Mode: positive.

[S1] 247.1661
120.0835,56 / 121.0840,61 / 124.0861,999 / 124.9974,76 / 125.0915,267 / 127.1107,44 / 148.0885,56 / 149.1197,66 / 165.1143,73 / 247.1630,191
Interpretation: Best ion formula, uncertain: C12H19N6+. A better scan would help confirm this. Confidence 0.90. RT = 9.7 min.
Annotated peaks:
  124.0861 C6H10N3+

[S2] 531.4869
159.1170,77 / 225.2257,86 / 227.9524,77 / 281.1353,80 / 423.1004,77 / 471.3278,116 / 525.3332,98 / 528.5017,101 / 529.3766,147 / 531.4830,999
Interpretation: Best ion formula, uncertain: C32H64N2NaO2+. Another ion of the same compound would help confirm this. RT = 9.7 min

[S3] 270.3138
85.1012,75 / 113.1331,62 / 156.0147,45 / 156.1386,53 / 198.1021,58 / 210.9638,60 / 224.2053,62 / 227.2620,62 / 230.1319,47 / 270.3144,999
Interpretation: Ion formula C18H40N+; adduct and structure open. A better scan would help confirm this. RT = 9.3 min

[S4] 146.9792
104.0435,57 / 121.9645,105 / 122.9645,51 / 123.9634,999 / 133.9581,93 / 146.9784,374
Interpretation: Likely inorganic or metal-containing ion. Confidence 0.80. RT = 9.4 min

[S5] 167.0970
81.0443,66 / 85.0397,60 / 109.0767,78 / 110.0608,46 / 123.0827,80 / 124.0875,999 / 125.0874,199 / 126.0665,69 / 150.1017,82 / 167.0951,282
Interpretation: Precursor loses C2H2O to 125.0874. RT = 9.8 min

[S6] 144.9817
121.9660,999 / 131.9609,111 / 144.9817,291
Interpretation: Likely inorganic or metal-containing ion. Confidence 0.80. RT = 9.8 min

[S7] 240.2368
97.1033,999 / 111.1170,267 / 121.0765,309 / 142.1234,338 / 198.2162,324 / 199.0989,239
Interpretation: Unassigned. RT = 9.9 min

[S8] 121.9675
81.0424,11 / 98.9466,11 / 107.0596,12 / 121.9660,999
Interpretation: Likely inorganic or metal-containing ion. A better scan would help confirm this. Confidence 0.69. RT = 10.1 min

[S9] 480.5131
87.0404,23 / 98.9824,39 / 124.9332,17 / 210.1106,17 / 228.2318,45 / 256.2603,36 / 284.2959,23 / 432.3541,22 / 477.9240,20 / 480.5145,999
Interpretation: Best ion formula, uncertain: C32H66NO+. RT = 9.5 min

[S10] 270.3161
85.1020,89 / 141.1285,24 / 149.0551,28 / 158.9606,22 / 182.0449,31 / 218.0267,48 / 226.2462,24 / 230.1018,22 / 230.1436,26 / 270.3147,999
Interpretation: Best ion formula, uncertain: C18H40N+. A better scan would help confirm this. RT = 9.8 min

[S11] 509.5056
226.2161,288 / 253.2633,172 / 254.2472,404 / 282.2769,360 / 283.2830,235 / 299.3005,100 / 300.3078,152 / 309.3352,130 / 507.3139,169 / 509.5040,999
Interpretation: Best ion formula, uncertain: C32H65N2O2+. A better scan would help confirm this. RT = 9.7 min

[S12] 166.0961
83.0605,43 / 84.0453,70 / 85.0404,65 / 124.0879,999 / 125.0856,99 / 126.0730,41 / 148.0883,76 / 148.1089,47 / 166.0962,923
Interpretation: Ion C8H12N3O+, likely [M+H]+ of C8H11N3O; structure open. RT = 9.5 min

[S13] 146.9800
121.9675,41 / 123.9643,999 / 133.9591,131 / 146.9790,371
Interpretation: Likely inorganic or metal-containing ion. Confidence 0.80. RT = 10.0 min

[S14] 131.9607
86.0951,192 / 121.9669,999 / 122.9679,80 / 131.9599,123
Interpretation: Likely inorganic or metal-containing ion. Confidence 0.80. RT = 9.9 min

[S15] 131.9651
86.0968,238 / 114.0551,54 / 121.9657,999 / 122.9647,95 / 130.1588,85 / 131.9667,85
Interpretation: No confident match or formula. RT = 9.9 min

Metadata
Organism or sample type: Homo sapiens
Mass spectrometer: maXis impact HD
Material: stool (fecal swab)
Method: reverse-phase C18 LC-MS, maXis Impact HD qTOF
Extract: 90% ethanol-water
Study: American Gut Phase 1 - Metabolomics
MassIVE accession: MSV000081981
